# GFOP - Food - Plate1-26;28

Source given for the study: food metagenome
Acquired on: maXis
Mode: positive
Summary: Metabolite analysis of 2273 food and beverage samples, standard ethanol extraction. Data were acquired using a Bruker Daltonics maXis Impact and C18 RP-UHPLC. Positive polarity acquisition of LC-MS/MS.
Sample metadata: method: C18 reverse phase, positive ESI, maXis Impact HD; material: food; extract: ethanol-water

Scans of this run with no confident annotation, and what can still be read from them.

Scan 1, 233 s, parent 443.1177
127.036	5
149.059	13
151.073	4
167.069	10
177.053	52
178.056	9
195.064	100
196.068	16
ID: Ion C19H23O12+, likely [M+H]+ of C19H22O12; structure open.
Peak assignments: m/z 149.059 C9H9O2+; m/z 151.073 C9H11O2+; m/z 167.069 C9H11O3+; m/z 177.053 C10H9O3+; m/z 195.064 C10H11O4+
Possible structures for C19H22O12 [M+H]+ (probability): C=CC1C2=CCOC(=O)C2=COC1OC1OC(COC(=O)CC(=O)O)C(O)C(O)C1O (in silico) 0.20; not listed 0.80

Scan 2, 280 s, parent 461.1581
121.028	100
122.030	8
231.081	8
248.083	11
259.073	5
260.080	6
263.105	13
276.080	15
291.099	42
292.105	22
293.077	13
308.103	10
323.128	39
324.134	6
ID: Ion C27H25O7+, likely [M+H]+ of C27H24O7; structure open.
Peak assignments: m/z 121.028 C7H5O2+; m/z 231.081 C17H11O+; m/z 259.073 C18H11O2+; m/z 263.105 C18H15O2+; m/z 291.099 C19H15O3+; m/z 293.077 C18H13O4+; m/z 323.128 C20H19O4+

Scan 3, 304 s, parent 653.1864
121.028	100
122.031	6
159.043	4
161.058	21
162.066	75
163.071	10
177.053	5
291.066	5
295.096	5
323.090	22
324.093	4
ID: Ion formula probably C33H33O14+.
Peak assignments: m/z 121.028 C7H5O2+; m/z 159.043 C10H7O2+; m/z 161.058 C10H9O2+; m/z 177.053 C10H9O3+; m/z 291.066 C18H11O4+; m/z 295.096 C18H15O4+; m/z 323.090 C19H15O5+

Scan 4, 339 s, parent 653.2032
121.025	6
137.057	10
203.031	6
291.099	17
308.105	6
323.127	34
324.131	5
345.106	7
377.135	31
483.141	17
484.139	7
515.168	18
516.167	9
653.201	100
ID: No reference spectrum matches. Ranked ion formulas (unconfirmed): C28H38NaO16+, score 0.22.

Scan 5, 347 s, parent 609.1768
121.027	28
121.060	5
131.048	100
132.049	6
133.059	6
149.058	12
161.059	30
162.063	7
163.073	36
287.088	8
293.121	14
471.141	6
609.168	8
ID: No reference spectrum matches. Ranked ion formulas (unconfirmed): C23H33N2O17+, score 0.11.

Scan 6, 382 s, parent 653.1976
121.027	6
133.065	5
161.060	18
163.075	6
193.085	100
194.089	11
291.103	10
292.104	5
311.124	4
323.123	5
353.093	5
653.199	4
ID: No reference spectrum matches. Ranked ion formulas (unconfirmed): C35H34NaO11+, score 0.08.

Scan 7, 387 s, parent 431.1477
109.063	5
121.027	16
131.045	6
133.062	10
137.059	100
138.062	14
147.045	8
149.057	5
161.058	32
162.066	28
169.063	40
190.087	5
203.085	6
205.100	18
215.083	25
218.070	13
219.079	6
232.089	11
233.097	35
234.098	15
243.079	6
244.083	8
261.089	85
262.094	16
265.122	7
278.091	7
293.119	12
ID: Ion C26H23O6+, likely [M+H]+ of C26H22O6; structure open.
Peak assignments: m/z 109.063 C7H9O+; m/z 121.027 C7H5O2+; m/z 137.059 C8H9O2+; m/z 147.045 C9H7O2+; m/z 161.058 C10H9O2+; m/z 169.063 C12H9O+; m/z 203.085 C16H11+; m/z 205.100 C16H13+; m/z 215.083 C17H11+; m/z 219.079 C16H11O+; m/z 243.079 C18H11O+; m/z 261.089 C18H13O2+; m/z 265.122 C18H17O2+
Possible structures for C26H22O6 [M+H]+ (probability): C=C1c2cc(C=CCOC(=O)c3ccc(O)cc3)ccc2OC1c1ccc(O)c(OC)c1 (in silico) 0.13; not listed 0.87

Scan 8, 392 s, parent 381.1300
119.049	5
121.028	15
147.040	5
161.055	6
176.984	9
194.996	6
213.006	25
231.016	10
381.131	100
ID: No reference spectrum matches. Ranked ion formulas (unconfirmed): C14H25N2O8S+, score 0.18.

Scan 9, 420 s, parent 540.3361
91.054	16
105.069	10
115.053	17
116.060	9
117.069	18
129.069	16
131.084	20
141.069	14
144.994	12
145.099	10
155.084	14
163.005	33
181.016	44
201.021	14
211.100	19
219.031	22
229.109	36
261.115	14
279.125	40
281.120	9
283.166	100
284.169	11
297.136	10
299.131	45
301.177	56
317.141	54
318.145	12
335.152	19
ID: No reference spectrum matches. Ranked ion formulas (unconfirmed): C29H50NO6S+, score 0.32.

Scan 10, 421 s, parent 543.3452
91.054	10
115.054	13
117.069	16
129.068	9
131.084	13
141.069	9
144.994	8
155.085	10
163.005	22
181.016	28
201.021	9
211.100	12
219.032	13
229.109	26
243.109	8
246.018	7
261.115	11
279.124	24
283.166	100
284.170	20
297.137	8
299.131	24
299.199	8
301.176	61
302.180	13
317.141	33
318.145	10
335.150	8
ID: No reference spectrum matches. Ranked ion formulas (unconfirmed): C28H51N2O6S+, score 0.30. Small ions: 155.085 C12H11+, 115.054 C9H7+.

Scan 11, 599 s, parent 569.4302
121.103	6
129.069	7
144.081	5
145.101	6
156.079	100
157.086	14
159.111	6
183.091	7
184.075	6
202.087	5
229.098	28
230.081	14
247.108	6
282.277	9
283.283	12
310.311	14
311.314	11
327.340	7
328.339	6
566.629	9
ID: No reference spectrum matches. No formula scored well. Small ions: 145.101 C11H13+, 144.081 C10H10N+.

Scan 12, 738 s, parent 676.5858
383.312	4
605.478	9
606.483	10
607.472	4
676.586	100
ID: The ion is C40H79NNaO5+. This ion alone may not settle the call.
